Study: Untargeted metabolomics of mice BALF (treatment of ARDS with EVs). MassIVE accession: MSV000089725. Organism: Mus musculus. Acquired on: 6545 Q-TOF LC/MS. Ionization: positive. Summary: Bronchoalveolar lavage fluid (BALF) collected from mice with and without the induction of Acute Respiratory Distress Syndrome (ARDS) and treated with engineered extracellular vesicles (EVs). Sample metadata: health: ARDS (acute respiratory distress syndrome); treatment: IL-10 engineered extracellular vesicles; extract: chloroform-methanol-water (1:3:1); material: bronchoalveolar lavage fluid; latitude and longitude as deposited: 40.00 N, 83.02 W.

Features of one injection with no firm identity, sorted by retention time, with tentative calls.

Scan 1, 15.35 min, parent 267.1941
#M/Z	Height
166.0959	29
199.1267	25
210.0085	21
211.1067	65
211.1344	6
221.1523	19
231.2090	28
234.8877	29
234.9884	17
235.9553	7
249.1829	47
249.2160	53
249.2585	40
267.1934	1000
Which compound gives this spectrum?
Losses from the precursor: H2O to 249.1829, C2H6O to 221.1523.

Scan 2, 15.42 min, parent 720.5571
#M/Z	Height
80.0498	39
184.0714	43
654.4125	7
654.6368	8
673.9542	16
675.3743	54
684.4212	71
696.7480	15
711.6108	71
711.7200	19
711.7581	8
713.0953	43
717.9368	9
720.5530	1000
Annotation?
Best ion formula, uncertain: C39H79NO8P+.

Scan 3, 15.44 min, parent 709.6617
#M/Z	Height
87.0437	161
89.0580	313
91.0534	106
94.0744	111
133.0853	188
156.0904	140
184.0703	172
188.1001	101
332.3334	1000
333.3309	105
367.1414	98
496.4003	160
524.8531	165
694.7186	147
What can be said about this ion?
No annotation.

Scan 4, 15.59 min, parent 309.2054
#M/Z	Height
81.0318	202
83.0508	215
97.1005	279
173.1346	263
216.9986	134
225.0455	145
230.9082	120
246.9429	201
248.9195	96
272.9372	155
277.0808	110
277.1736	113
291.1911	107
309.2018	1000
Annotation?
Unknown.

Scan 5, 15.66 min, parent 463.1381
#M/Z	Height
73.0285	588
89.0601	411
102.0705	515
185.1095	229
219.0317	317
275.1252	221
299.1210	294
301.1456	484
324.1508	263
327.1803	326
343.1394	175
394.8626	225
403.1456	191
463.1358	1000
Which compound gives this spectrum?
Unknown.

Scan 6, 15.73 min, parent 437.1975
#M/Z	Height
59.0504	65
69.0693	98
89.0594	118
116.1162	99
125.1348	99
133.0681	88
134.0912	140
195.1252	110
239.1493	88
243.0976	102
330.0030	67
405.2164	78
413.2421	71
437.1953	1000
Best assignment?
Unassigned.

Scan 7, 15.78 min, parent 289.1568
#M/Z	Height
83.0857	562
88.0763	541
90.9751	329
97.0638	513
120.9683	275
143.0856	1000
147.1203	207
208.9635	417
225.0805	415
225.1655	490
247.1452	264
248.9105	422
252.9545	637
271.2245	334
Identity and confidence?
Best ion formula, uncertain: C12H27NaO4P+. Another ion of the same compound would help confirm this.

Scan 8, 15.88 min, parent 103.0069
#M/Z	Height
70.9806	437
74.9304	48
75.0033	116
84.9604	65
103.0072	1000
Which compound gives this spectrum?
Likely inorganic or metal-containing ion. (p = 0.80)
